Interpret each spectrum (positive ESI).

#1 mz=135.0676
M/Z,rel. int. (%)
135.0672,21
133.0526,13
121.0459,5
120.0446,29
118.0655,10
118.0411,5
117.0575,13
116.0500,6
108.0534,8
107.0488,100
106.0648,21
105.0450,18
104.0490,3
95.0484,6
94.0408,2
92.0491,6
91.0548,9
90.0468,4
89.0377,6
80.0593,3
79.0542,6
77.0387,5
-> Losses from the precursor: H2O to 117.0575. By mass alone: 118.0655 C8H8N+, 107.0488 C7H7O+, 106.0648 C7H8N+, 105.0450 C6H5N2+, 92.0491 C6H6N+, 91.0548 C7H7+, 79.0542 C6H7+. Observed at 0.3 min.

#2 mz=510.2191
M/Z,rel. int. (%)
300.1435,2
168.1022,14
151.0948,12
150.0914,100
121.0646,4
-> By mass alone: 168.1022 C9H14NO2+, 150.0914 C9H12NO+. Observed at 0.3 min.

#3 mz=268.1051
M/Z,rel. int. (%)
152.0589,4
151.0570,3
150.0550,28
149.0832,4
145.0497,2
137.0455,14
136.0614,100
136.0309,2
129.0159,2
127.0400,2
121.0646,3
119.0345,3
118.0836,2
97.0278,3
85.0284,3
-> Likely Adenosine, Nc1ncnc2c1ncn2C1OC(CO)C(O)C1O (C10H13N5O4, [M+H]+). Likely class: Purine nucleosides. Estimated probability 0.74. Observed at 0.4 min.
Candidates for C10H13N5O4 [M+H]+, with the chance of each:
Adenosine, Nc1ncnc2c1ncn2C1OC(CO)C(O)C1O: 0.74
not listed: 0.26
Peak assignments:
136.0614 C5H6N5+ protonated adenine
137.0455 C5H5N4O+
150.0550 C8H8NO2+

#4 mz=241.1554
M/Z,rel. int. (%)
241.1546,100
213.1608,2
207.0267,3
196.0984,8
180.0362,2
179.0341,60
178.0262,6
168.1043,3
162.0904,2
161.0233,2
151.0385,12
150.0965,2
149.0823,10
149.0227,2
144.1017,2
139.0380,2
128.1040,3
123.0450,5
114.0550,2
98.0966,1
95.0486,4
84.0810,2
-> Ion formula C12H21N2O3+; adduct and structure open. This scan alone may not settle the call. Observed at 0.4 min.

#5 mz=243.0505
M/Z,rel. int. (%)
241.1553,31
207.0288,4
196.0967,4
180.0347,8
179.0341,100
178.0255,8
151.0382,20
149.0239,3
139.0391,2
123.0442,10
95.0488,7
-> Losses from the precursor: CH2O2 + H2O to 179.0341. By mass alone: 123.0442 C7H7O2+, 95.0488 C6H7O+. Observed at 0.5 min.

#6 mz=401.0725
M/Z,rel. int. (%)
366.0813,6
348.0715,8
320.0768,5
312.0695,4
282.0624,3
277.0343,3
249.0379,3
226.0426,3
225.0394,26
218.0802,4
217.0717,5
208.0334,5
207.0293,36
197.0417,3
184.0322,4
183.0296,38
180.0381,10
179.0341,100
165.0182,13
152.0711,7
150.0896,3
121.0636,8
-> Candidate ion formulas, none certain: C13H19N2NaO9P+ 0.25. Losses from the precursor: C6H8O6 to 225.0394. By mass alone: 152.0711 C8H10NO2+. Observed at 0.5 min.

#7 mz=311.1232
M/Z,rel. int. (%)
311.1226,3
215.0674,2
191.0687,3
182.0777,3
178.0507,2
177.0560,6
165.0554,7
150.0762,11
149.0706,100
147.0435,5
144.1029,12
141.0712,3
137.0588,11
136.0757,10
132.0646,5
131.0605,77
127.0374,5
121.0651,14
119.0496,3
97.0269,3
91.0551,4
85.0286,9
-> Tentative composition C14H19N2O6+. Estimated probability 0.57. Observed at 0.5 min.
Peak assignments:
85.0286 C4H5O2+
121.0651 C8H9O+
131.0605 C8H7N2+
136.0757 C8H10NO+
137.0588 C8H9O2+
147.0435 C9H7O2+
149.0706 C8H9N2O+
165.0554 C9H9O3+
311.1226 C14H19N2O6+ (precursor)

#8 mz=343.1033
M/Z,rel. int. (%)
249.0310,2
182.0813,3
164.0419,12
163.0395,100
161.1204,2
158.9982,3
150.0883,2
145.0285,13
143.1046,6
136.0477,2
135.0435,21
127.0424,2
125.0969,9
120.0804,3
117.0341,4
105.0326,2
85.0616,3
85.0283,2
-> Likely Caffeic acid hexoside, O=C(C=Cc1ccc(O)c(O)c1)OC1OC(CO)C(O)C(O)C1O or a close isomer (C15H18O9, [M+H]+). Likely class: Cinnamic acids and derivatives. Estimated probability 0.77. Observed at 0.6 min.
Candidates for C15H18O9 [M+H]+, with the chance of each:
Caffeic acid hexoside, O=C(C=Cc1ccc(O)c(O)c1)OC1OC(CO)C(O)C(O)C1O: 0.29
Caffeic acid 3-glucoside, O=C(O)C=Cc1ccc(O)c(OC2OC(CO)C(O)C(O)C2O)c1: 0.04
not listed: 0.67
Peak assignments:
125.0969 C8H13O+
135.0435 C8H7O2+
145.0285 C9H5O2+
163.0395 C9H7O3+

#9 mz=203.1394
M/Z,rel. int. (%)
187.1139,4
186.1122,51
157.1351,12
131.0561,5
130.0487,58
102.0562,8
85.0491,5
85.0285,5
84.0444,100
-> Tentative composition C9H19N2O3+. The call may need more than this one scan. Estimated probability 0.75. Observed at 0.7 min.
Peak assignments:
84.0444 C4H6NO+
85.0285 C4H5O2+
186.1122 C9H16NO3+ (loss of NH3)

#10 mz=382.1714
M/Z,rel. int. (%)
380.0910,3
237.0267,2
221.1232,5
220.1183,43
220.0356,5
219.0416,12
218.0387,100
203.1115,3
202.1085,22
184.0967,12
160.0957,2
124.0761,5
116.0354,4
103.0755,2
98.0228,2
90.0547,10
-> Ion formula C15H28NO10+; adduct and structure open. Some main peaks are unassigned, so the spectrum may be mixed. Observed at 0.8 min.

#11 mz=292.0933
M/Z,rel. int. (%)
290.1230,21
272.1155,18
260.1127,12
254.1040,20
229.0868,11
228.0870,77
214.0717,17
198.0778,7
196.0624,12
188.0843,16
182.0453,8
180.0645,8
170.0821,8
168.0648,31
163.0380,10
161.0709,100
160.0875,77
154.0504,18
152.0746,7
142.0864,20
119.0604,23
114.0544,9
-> Candidate ion formulas, none certain: C13H14N3O5+ 0.87. If right, neutral C13H13N3O5, [M+H]+. Under C13H14N3O5+: fragments: 214.0717 C9H12NO5+, 182.0453 C8H8NO4+, 180.0645 C9H10NO3+, 168.0648 C8H10NO3+, 163.0380 C9H7O3+, 161.0709 C9H9N2O+, 160.0875 C9H10N3+, 154.0504 C7H8NO3+, 119.0604 C7H7N2+, 114.0544 C5H8NO2+. Observed at 0.8 min.

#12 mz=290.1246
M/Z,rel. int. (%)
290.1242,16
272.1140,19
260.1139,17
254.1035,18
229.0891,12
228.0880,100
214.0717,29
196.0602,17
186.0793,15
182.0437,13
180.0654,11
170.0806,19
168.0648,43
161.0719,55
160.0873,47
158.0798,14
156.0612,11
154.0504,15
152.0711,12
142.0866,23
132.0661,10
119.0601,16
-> Losses from the precursor: H2O to 272.1140, CH2O to 260.1139, 2 H2O to 254.1035. By mass alone: 154.0504 C7H8NO3+, 152.0711 C8H10NO2+, 142.0866 C7H12NO2+, 132.0661 C5H10NO3+, 119.0601 C7H7N2+. Observed at 0.8 min.

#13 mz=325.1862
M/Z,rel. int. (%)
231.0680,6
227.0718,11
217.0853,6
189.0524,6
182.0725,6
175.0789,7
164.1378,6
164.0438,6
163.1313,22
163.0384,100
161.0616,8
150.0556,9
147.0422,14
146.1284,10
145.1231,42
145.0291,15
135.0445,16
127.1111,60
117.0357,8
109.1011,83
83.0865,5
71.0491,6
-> Tentative composition C14H29O8+. Estimated probability 0.78. Observed at 0.9 min.
Peak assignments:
71.0491 C4H7O+
109.1011 C8H13+
127.1111 C8H15O+
135.0445 C8H7O2+
145.0291 C9H5O2+
145.1231 C8H17O2+
163.0384 C9H7O3+

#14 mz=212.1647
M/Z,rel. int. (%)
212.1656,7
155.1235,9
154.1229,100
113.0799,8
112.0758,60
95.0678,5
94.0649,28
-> Ion C12H22NO2+, likely [M+H]+ of C12H21NO2; structure open. Estimated probability 0.87. Observed at 1.0 min.
Peak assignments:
94.0649 C6H8N+
112.0758 C6H10NO+
154.1229 C9H16NO+ (loss of C3H6O)
212.1656 C12H22NO2+ (precursor)

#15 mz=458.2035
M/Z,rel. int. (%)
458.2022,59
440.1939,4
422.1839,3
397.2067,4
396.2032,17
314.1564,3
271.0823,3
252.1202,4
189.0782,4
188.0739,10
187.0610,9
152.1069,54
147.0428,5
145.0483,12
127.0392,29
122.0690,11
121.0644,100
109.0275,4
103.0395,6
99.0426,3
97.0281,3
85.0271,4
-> By mass alone: 152.1069 C9H14NO+, 127.0392 C6H7O3+, 103.0395 C4H7O3+. Observed at 1.0 min.

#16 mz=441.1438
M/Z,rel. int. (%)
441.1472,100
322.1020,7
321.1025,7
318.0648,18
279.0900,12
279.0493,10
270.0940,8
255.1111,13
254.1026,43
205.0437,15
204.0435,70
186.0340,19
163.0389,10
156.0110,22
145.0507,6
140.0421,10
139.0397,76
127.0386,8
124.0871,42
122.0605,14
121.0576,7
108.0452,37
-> Losses from the precursor: C6H10O5 to 279.0900. By mass alone: 145.0507 C7H5N4+, 127.0386 C6H7O3+, 124.0871 C6H10N3+, 122.0605 C7H8NO+. Observed at 1.2 min.

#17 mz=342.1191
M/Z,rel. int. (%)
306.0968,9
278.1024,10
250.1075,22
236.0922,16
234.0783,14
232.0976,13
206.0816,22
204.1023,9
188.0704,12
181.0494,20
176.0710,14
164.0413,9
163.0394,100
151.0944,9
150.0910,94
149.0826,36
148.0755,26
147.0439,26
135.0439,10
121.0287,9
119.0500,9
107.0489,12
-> Ion C15H20NO8+, likely [M+H]+ of C15H19NO8; structure open. Estimated probability 0.86. Observed at 1.2 min.
Peak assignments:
107.0489 C7H7O+
119.0500 C8H7O+
121.0287 C7H5O2+
135.0439 C8H7O2+
147.0439 C9H7O2+
148.0755 C9H10NO+
149.0826 C9H11NO+•
150.0910 C9H12NO+
163.0394 C9H7O3+
176.0710 C10H10NO2+
181.0494 C9H9O4+
188.0704 C11H10NO2+
204.1023 C12H14NO2+
206.0816 C11H12NO3+
232.0976 C13H14NO3+
236.0922 C12H14NO4+
250.1075 C13H16NO4+ (loss of C2H4O4)
278.1024 C14H16NO5+ (loss of CH2O2 + H2O)
306.0968 C15H16NO6+ (loss of 2 H2O)

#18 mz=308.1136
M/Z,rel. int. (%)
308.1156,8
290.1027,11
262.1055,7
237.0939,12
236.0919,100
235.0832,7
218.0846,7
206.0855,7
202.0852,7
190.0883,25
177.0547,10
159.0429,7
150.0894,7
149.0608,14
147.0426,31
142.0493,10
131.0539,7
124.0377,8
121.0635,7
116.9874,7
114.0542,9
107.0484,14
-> Tentative composition C15H18NO6+. Estimated probability 0.57. Observed at 1.3 min.
Peak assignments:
107.0484 C7H7O+
114.0542 C5H8NO2+
142.0493 C6H8NO3+
177.0547 C10H9O3+
202.0852 C12H12NO2+
236.0919 C12H14NO4+ (loss of C3H4O2)
290.1027 C15H16NO5+ (loss of H2O)
308.1156 C15H18NO6+ (precursor)

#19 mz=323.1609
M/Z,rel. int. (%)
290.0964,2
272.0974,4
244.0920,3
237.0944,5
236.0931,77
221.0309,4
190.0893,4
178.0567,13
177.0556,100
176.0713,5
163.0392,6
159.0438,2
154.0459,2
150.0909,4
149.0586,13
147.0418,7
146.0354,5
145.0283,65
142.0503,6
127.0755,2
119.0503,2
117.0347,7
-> Ion formula C16H23N2O5+; adduct and structure open. This scan alone may not settle the call. Observed at 1.6 min.

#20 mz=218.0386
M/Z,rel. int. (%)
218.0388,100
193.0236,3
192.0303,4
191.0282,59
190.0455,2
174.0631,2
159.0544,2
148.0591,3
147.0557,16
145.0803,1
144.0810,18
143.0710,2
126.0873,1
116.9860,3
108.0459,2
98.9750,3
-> [M+H]+ of C10H7N3OS; best candidate, uncertain: 5-Hydroxythiabendazole, Oc1ccc2nc(-c3cscn3)[nH]c2c1. The call may need more than this one scan. Estimated probability 0.54. Observed at 1.6 min.
Candidates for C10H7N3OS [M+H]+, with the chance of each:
5-Hydroxythiabendazole, Oc1ccc2nc(-c3cscn3)[nH]c2c1: 0.54
2-(1,3-thiazol-4-yl)-1H-benzimidazol-4-ol, Oc1cccc2[nH]c(-c3cscn3)nc12: 0.03
not listed: 0.43
Peak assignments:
147.0557 C8H7N2O+ (loss of C2HNS)
191.0282 C9H7N2OS+ (loss of HCN)
218.0388 C10H8N3OS+ (precursor)

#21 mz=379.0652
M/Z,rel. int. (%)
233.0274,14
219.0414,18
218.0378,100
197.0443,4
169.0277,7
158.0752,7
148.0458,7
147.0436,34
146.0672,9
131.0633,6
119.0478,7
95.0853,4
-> Unknown. Observed at 1.8 min.

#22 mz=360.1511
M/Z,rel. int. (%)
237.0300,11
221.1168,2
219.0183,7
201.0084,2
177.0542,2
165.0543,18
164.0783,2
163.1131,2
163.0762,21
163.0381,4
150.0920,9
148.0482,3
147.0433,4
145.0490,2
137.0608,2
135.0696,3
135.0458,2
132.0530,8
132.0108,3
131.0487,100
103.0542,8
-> Candidate ion formulas, none certain: C15H27N3O3PS+ 0.09. By mass alone: 103.0542 C8H7+. Observed at 1.8 min.

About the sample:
Source given for the study: food metagenome
MS platform: maXis
Preparation in this study: Standard ethanol extraction; C18 reversed-phase UHPLC; Bruker maXis Impact QTOF, positive polarity data-dependent LC-MS/MS.
Extract: ethanol
Method: dilution 1x
Project: GFOP - Food - Plate16 fruit/veg
Tags: Global FoodOmics, GFOP, food, fruit, vegetable, metabolome
Accession: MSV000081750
